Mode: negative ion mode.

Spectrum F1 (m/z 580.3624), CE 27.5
59.0124:169 78.9576:167 96.9587:14 152.9949:29 168.0421:24 224.0690:83[C7H15NO5P-] 242.0800:18 281.2487:999[C18H33O2-] 282.2511:16 506.3254:611[C25H49NO7P- (loss of C3H6O2)] 507.3293:16
Call: A weak lead: LPC 18:1, C26H52NO7P, [M+CH3COO]-. Confidence 0.58.

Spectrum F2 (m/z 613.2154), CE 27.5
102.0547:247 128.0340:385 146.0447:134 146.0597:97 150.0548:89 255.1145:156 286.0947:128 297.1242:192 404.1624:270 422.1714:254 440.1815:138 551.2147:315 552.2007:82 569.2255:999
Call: Formula candidates: C29H33N4O11-, score 0.10.

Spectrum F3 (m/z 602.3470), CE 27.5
59.0124:183 78.9576:84 152.9950:17 168.0420:20 224.0693:10 242.0800:45[C7H17NO6P-] 259.2427:22 303.2331:999[C20H31O2-] 304.2362:20 528.3101:343[C27H47NO7P- (loss of C3H6O2)] 529.3131:17
Call: Likely the lipid LPC 20:4 (C28H50NO7P, [M+CH3COO]-). Confidence 0.81.

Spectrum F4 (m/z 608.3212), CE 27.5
59.0124:346 61.9869:79 78.9576:192 125.0958:85 165.1273:144 168.0426:78[C4H11NO4P-] 209.1177:509 242.0800:103[C7H17NO6P-] 247.2061:132 291.1968:496[C18H27O3-] 309.2075:583[C18H29O4-] 323.2224:126[C19H31O4-] 534.2841:999[C25H45NO9P- (loss of C3H6O2)] 548.2994:127[C26H47NO9P- (loss of C2H4O2)]
Call: A weak lead: LPC 18:3;O2, C26H48NO9P, [M+CH3COO]-. Confidence 0.53.

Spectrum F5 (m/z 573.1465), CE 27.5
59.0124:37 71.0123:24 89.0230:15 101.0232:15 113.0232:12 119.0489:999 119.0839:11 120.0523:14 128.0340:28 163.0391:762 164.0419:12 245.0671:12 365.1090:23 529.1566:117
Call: Unknown.

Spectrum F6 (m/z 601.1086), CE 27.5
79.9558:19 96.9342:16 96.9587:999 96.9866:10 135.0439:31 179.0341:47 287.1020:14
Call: Likely inorganic or metal-containing ion. Confidence 0.80.

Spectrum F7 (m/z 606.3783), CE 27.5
59.0124:185 60.0909:11 68.9174:11 78.9576:196 139.0667:13 152.9946:31 168.0422:43 224.0688:85[C7H15NO5P-] 228.2195:13 242.0809:21 307.2644:999[C20H35O2-] 484.9548:15 489.9870:14 532.3412:705[C27H51NO7P- (loss of C3H6O2)]
Call: A weak lead: LPC 20:2, C28H54NO7P, [M+CH3COO]-. Confidence 0.66.

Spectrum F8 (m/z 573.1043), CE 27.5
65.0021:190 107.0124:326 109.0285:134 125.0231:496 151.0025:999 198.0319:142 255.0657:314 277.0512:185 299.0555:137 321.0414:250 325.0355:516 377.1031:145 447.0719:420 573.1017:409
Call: The ion is C30H21O12-.

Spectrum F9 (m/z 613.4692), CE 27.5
275.1507:168[C13H23O6-] 279.2330:999[C18H31O2-] 280.2358:19 333.2288:206[C17H33O6-]
Call: Ion formula probably C35H65O8-. Confidence 0.54.

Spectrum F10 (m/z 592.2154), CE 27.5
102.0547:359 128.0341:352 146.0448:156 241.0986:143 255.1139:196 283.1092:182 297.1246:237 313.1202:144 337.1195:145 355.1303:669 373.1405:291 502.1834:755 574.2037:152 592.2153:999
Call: No annotation.

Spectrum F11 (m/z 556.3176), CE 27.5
78.9576:47 80.9637:41 94.9793:10 168.0419:14 224.0693:11 242.0798:21 281.2486:999[C18H33O2-] 282.2527:25 506.3253:277
Call: A weak lead: LPC 18:1, C26H52NO7P, [M+Cl]-. Confidence 0.57.

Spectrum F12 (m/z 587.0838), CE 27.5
125.0232:108 133.0283:64 151.0026:142 306.0542:81 321.0769:113[C19H13O5-] 323.0562:570[C18H11O6-] 325.0352:430[C17H9O7-] 341.0667:365[C18H13O7-] 365.0670:596[C20H13O7-] 367.0455:126 409.0569:999[C21H13O9- (loss of C9H6O4)] 461.0522:66[C24H13O10- (loss of C6H6O3)] 477.0460:71[C24H13O11- (loss of C6H6O2)] 587.0850:349[C30H19O13- (precursor)]
Call: Ion formula probably C30H19O13-. Likely class: Flavonoids. Confidence 0.85.

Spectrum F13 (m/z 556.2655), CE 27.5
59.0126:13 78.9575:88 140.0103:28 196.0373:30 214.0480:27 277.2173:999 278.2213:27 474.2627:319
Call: Formula candidates: C29H38N3O8-, score 0.10.

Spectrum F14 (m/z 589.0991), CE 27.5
59.0124:612 125.0231:246 151.0026:267 173.0598:435 175.0392:255 191.0708:369 215.0708:598[C13H11O3-] 217.0504:187[C12H9O4-] 259.0612:806[C14H11O5-] 327.0516:156[C17H11O7-] 411.0726:999[C21H15O9- (loss of C9H6O4)] 437.0891:128[C23H17O9- (loss of C7H4O4)] 479.0612:130 589.0998:369[C30H21O13- (precursor)]
Call: C30H21O13-; most likely C30H22O13 as [M-H]-. No structure assigned. Confidence 0.75.
Chance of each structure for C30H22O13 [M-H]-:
- manniflavanone, O=C1c2c(O)cc(O)c(C3C(=O)c4c(O)cc(O)cc4OC3c3ccc(O)c(O)c3)c2OC(c2ccc(O)c(O)c2)C1O: 0.43
- O=C1c2c(cc(O)c(C3C(=O)c4c(O)cc(O)cc4OC3c3ccc(O)c(O)c3)c2O)OC(c2ccc(O)c(O)c2)C1O: 0.05
- none of these: 0.52

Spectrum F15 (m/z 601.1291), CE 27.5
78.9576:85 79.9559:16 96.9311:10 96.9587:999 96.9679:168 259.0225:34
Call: Likely inorganic or metal-containing ion. Confidence 0.80.

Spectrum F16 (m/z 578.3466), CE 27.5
59.0124:190 61.9869:73 78.9576:286 80.9638:17 152.9949:49 168.0427:47[C4H11NO4P-] 224.0688:116[C11H12O5-•] 242.0789:30 279.2329:999[C18H31O2-] 280.2369:21 303.2329:228[C20H31O2-] 504.3098:598[C25H47NO7P- (loss of C3H6O2)] 505.3136:23 528.3093:288[C27H47NO7P- (loss of CH6O2)]
Call: Likely the lipid LPC 18:2 (C26H50NO7P, [M+CH3COO]-). Confidence 0.86.

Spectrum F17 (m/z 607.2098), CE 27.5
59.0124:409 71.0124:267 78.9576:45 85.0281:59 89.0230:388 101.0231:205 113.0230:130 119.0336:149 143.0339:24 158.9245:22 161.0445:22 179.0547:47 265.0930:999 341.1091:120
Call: Formula candidates: C23H35N4O15-, score 0.26.

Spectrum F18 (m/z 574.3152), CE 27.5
59.0124:271 75.9130:25 78.9576:110 83.9000:27 152.9941:30 168.0427:40[C4H11NO4P-] 177.9136:34 231.2122:52[C17H27-] 242.0807:34 275.2018:999[C18H27O2-] 276.2057:37 392.9346:43 500.2785:457[C25H43NO7P- (loss of C3H6O2)] 501.2802:36
Call: C28H49NO9P-; most likely C26H46NO7P as [M+CH3COO]-. No structure assigned. Likely class: Glycerophospholipids. Confidence 0.88.

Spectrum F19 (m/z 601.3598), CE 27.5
52.9830:39 59.0123:187 96.9993:40 101.0231:55 150.8197:49 253.0933:157[C9H17O8-] 299.1931:45 305.2486:999[C20H33O2-] 370.8965:53
Call: Ion formula probably C31H53O11-. Confidence 0.84.

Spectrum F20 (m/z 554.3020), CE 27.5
59.0122:11 78.9576:181 152.9946:28 168.0420:40 224.0687:82 242.0800:21 279.2329:999[C18H31O2-] 280.2367:18 504.3099:602 505.3139:16
Call: Likely the lipid LPC 18:2 (C26H50NO7P, [M+Cl]-). Confidence 0.71.

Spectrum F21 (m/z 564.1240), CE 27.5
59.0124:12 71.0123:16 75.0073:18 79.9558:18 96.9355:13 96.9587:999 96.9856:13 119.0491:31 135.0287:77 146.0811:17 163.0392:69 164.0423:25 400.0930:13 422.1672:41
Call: Likely inorganic or metal-containing ion. Confidence 0.80.

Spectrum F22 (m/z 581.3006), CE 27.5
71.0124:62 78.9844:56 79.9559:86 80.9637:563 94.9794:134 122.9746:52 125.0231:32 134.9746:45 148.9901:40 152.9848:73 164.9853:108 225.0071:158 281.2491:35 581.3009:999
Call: Ion formula probably C27H49O11S-. This spectrum alone may not be enough to confirm it.

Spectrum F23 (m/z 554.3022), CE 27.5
78.9576:50 168.0422:16 224.0684:11 242.0796:28 279.2330:999[C18H31O2-] 280.2365:24 504.3101:300 505.3133:10
Call: Likely the lipid LPC 18:2 (C26H50NO7P, [M+Cl]-). Confidence 0.71.

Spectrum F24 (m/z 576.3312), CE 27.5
59.0124:222 78.9576:64 152.9947:20 168.0418:22 224.0690:11 242.0795:40[C7H17NO6P-] 259.2074:13 277.2173:999[C18H29O2-] 278.2208:25 502.2943:312[C25H45NO7P- (loss of C3H6O2)] 503.2950:14
Call: C28H51NO9P-; most likely C26H48NO7P as [M+CH3COO]-. No structure assigned. Likely class: Glycerophospholipids. Confidence 0.85.

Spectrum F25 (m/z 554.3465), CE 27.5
59.0124:197 78.9576:166 80.9637:14 152.9949:29 168.0420:27 224.0689:81[C7H15NO5P-] 242.0798:19 255.2329:999[C16H31O2-] 256.2364:16 480.3098:519[C23H47NO7P- (loss of C3H6O2)] 481.3141:14
Call: Likely the lipid LPC 16:0 (C24H50NO7P, [M+CH3COO]-). Confidence 0.76.

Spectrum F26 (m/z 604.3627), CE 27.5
59.0124:154 78.9577:60 80.9637:23 152.9952:12 168.0421:10 224.0686:12 242.0807:24 305.2488:999[C20H33O2-] 306.2527:15 530.3257:323[C27H49NO7P- (loss of C3H6O2)]
Call: C30H55NO9P-; most likely C28H52NO7P as [M+CH3COO]-. No structure assigned. Likely class: Glycerophospholipids. Confidence 0.86.

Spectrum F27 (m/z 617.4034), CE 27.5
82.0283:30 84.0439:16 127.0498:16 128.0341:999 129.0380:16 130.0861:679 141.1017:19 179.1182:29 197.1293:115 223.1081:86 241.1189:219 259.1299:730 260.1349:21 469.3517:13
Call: No confident match or formula.

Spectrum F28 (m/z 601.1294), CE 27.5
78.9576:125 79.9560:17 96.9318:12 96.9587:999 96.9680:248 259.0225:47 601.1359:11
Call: Likely inorganic or metal-containing ion. Confidence 0.80.

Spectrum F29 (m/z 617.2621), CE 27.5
59.0125:127 148.0393:212[C6H4N4O-•] 150.0549:266[C6H6N4O-•] 174.0424:311 189.0659:149 190.0740:405 231.0768:168 232.0849:521[C12H12N2O3-•] 244.0831:172[C10H14NO6-] 299.1396:134 382.1776:376[C21H24N3O4-] 436.1877:231[C24H26N3O5- (loss of C9H11NO3)] 454.1986:999[C24H28N3O6- (loss of C9H9NO2)] 617.2609:247[C33H37N4O8- (precursor)]
Call: Ion formula probably C33H37N4O8-. Confidence 0.59.

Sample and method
Organism listed for the study: Physcomitrium patens
MS platform: Q Exactive
Data set: Reference metabolome of Physcomitrium patens, several tissues, redundant spectra removed
